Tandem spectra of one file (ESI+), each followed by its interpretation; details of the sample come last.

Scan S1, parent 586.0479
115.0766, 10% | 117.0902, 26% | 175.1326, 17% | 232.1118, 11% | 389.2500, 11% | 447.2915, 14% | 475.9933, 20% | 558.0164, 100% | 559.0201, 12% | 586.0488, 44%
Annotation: Losses from the precursor: C2H4 to 558.0164. Low-mass fragments fit 115.0766 C6H11O2+. No confident formula. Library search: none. Retention 10.3 min.

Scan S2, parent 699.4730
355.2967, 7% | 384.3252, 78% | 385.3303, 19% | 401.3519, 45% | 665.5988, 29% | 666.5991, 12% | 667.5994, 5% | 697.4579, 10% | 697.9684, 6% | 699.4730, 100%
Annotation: A weak lead: PC 30:4, C38H68NO8P, [M+H]+. What was isolated is the M+1 isotope of that ion. Estimated probability 0.63. Retention 9.1 min.

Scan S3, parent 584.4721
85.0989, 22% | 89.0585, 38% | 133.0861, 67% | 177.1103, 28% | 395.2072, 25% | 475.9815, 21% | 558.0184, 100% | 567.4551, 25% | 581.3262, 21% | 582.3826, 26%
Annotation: Tentative composition C30H66NO9+. A better scan would help confirm this. Retention 8.0 min.

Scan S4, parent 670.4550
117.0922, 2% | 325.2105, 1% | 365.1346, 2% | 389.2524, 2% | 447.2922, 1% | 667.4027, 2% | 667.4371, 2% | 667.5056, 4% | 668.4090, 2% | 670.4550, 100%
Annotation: Low-mass fragments fit 117.0922 C6H13O2+. No confident formula. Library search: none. Retention 8.7 min.

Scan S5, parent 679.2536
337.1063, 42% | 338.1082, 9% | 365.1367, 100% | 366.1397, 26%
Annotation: Ranked ion formulas (unconfirmed): C40H39O10+, score 0.17. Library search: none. Retention 8.8 min.

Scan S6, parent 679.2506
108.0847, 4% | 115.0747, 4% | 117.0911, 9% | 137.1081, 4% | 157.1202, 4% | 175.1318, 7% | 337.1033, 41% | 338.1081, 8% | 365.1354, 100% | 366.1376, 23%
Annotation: Ranked ion formulas (unconfirmed): C40H39O10+, score 0.11. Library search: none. Retention 8.9 min.

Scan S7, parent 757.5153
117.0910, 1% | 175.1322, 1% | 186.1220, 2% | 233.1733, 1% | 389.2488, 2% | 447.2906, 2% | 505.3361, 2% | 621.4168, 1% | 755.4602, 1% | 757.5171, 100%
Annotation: Tentative composition C43H75NaO7P+. Another ion of the same compound would help confirm this. Estimated probability 0.55. Retention 9.3 min.
Annotated peaks: m/z 117.0910 C6H13O2+ | m/z 175.1322 C9H19O3+ | m/z 233.1733 C12H25O4+ | m/z 757.5171 C43H75NaO7P+ (precursor)

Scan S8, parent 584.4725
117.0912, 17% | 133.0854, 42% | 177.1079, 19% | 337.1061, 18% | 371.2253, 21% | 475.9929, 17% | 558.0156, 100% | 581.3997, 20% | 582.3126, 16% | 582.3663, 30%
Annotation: Tentative composition C30H66NO9+. A better scan would help confirm this. Retention 8.1 min.

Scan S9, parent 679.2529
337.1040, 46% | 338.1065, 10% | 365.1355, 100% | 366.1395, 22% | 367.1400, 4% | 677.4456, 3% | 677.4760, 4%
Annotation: Ranked ion formulas (unconfirmed): C40H39O10+, score 0.22. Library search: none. Retention 8.2 min.

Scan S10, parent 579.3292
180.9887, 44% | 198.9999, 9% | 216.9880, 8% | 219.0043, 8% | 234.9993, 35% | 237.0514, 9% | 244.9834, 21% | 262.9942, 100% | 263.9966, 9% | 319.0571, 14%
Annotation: Tentative composition C28H52O10P+. Estimated probability 0.67. Retention 8.2 min.
Annotated peaks: m/z 180.9887 C4H6O6P+ | m/z 216.9880 C7H6O6P+ | m/z 244.9834 C8H6O7P+

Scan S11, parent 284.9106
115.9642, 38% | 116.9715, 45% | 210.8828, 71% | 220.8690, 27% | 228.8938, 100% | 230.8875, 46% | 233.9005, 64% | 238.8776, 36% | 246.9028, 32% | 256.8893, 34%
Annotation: Likely inorganic or metal-containing ion. Estimated probability 0.80. Retention 11.9 min.

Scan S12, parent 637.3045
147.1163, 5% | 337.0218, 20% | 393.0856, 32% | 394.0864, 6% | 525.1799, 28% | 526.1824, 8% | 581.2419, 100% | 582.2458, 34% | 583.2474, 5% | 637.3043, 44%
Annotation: Tentative composition C33H51O8P2+. Estimated probability 0.58. Retention 8.3 min.
Annotated peaks: m/z 147.1163 C11H15+ | m/z 393.0856 C15H23O8P2+ | m/z 525.1799 C25H35O8P2+ loss of C8H16 | m/z 581.2419 C29H43O8P2+ loss of C4H8 | m/z 637.3043 C33H51O8P2+ (precursor)

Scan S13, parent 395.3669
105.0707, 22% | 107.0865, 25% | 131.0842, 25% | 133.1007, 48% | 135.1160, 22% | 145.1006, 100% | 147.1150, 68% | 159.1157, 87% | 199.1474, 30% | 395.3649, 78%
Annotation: Tentative composition C29H47+. Estimated probability 0.88. Retention 9.2 min.
Annotated peaks: m/z 105.0707 C8H9+ | m/z 107.0865 C8H11+ | m/z 131.0842 C10H11+ | m/z 133.1007 C10H13+ | m/z 135.1160 C10H15+ | m/z 145.1006 C11H13+ | m/z 147.1150 C11H15+ | m/z 159.1157 C12H15+ | m/z 199.1474 C15H19+ loss of C14H28 | m/z 395.3649 C29H47+ (precursor)
Ranked candidates: Ikshusterol, CCC(CCC(C)C1CCC2C3C(O)C=C4CC(O)CCC4(C)C3CCC12C)C(C)C as [M+H-2H2O]+, p=0.19 | Stigmast-4-ene-3,6-diol, CCC(CCC(C)C1CCC2C3CC(O)C4=CC(O)CCC4(C)C3CCC12C)C(C)C as [M+H-2H2O]+, p=0.04 | CCC(CCC(C)C1CCC2C3C=CC4=CC=CCC4(C)C3CCC12C)C(C)C as [M+H]+, p=0.04 | other, p=0.73

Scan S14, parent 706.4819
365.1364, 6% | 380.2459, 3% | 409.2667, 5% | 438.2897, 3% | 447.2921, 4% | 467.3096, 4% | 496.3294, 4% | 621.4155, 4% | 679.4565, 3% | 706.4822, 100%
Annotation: Ranked ion formulas (unconfirmed): C40H69NO7P+, score 0.17. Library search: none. Retention 11.7 min.

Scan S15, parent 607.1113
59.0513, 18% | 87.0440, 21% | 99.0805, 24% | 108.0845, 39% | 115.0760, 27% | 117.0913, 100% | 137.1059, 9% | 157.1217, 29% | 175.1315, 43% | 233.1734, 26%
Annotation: Low-mass fragments fit 87.0440 C4H7O2+. No confident formula. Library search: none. Retention 10.7 min.

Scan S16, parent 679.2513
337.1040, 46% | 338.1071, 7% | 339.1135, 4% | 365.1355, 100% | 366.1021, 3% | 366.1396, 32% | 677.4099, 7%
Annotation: Ranked ion formulas (unconfirmed): C40H39O10+, score 0.12. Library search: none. Retention 10.1 min.

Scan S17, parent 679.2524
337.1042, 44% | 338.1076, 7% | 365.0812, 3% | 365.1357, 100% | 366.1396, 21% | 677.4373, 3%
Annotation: Ranked ion formulas (unconfirmed): C40H39O10+, score 0.19. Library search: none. Retention 8.8 min.

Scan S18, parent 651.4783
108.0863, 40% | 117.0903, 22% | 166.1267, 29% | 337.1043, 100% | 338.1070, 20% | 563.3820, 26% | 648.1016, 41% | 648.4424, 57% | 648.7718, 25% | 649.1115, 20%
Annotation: No confident formula. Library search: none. Retention 11.2 min.

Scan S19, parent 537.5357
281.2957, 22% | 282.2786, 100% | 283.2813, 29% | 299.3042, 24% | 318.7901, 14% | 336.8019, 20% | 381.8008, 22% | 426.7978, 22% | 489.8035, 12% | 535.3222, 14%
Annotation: Tentative composition C34H69N2O2+. Estimated probability 0.57. Retention 11.3 min.
Annotated peaks: m/z 281.2957 C18H37N2+ | m/z 282.2786 C18H36NO+ | m/z 299.3042 C18H39N2O+
Ranked candidates for C34H68N2O2 [M+H]+: N-[2-(hexadecanoylamino)ethyl]hexadecanamide, CCCCCCCCCCCCCCCC(=O)NCCNC(=O)CCCCCCCCCCCCCCC, p=0.32 | other, p=0.68

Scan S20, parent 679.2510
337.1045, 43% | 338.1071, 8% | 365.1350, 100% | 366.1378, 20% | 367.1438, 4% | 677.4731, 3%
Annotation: Ranked ion formulas (unconfirmed): C40H39O10+, score 0.14. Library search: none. Retention 9.3 min.

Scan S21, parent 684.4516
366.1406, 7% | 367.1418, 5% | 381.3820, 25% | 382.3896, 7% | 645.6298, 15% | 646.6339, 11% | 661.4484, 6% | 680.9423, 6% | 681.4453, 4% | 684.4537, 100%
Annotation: No confident formula. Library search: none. Retention 9.2 min.

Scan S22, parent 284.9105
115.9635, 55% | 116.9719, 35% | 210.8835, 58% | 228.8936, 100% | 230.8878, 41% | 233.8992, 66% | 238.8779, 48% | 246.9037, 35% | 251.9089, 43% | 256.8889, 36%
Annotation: Likely inorganic or metal-containing ion. Estimated probability 0.80. Retention 11.4 min.

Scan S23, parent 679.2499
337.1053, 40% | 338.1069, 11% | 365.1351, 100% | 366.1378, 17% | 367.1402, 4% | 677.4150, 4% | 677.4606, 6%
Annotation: Ranked ion formulas (unconfirmed): C29H43O18+, score 0.12. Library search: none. Retention 9.4 min.

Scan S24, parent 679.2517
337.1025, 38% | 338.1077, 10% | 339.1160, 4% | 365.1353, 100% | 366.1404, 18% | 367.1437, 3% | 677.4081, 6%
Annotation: Ranked ion formulas (unconfirmed): C40H39O10+, score 0.12. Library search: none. Retention 10.1 min.

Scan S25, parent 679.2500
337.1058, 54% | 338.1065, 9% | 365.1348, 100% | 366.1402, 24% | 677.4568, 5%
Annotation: Ranked ion formulas (unconfirmed): C29H43O18+, score 0.08. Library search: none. Retention 9.4 min.

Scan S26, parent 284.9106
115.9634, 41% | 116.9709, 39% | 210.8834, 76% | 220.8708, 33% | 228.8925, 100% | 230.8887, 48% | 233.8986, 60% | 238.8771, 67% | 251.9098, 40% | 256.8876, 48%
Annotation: Likely inorganic or metal-containing ion. Estimated probability 0.80. Retention 10.3 min.

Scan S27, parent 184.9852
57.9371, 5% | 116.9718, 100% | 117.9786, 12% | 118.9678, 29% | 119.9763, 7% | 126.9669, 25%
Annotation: Likely inorganic or metal-containing ion. Estimated probability 0.80. Retention 11.9 min.

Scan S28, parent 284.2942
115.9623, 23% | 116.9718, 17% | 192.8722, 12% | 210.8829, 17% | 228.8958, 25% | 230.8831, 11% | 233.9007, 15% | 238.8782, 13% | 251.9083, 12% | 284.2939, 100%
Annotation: Composition C18H38NO+; not identified further. A better scan would help confirm this. Some main peaks are unassigned, so the spectrum may be mixed. Retention 9.2 min.

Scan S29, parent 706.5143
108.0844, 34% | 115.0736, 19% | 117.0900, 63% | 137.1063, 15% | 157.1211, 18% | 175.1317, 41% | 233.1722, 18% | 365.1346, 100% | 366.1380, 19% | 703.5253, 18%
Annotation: Tentative composition C41H73NO6P+. Another ion of the same compound would help confirm this. Retention 9.2 min.

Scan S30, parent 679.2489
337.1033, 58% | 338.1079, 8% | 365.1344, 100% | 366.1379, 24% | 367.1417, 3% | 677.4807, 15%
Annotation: Ranked ion formulas (unconfirmed): C29H43O18+, score 0.16. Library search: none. Retention 8.1 min.

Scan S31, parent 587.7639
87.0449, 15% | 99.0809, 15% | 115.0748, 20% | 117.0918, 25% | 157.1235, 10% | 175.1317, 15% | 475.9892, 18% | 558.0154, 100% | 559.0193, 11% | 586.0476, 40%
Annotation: Low-mass fragments fit 157.1235 C9H17O2+, 87.0449 C4H7O2+. No confident formula. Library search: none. Retention 10.4 min.

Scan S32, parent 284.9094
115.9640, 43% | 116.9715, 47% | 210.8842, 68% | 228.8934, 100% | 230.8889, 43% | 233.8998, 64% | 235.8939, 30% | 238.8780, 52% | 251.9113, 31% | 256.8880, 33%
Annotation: Likely inorganic or metal-containing ion. Estimated probability 0.80. Retention 10.8 min.

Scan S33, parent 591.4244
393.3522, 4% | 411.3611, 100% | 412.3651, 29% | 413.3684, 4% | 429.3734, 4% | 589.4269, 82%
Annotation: C35H59O7+; most likely C35H58O7 as [M+H]+. No structure assigned. Retention 8.0 min.

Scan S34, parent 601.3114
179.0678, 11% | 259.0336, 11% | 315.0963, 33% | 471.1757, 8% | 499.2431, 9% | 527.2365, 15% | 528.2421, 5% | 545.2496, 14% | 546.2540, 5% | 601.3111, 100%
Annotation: C28H51NaO10P+; most likely C28H51O10P as [M+Na]+. No structure assigned. Estimated probability 0.85. Retention 8.2 min.
Annotated peaks: m/z 471.1757 C20H33NaO9P+ loss of C8H18O | m/z 527.2365 C24H41NaO9P+ loss of C4H10O | m/z 545.2496 C24H43NaO10P+ loss of C4H8 | m/z 601.3111 C28H51NaO10P+ (precursor)

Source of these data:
Source: Homo sapiens
MS platform: maXis
Preparation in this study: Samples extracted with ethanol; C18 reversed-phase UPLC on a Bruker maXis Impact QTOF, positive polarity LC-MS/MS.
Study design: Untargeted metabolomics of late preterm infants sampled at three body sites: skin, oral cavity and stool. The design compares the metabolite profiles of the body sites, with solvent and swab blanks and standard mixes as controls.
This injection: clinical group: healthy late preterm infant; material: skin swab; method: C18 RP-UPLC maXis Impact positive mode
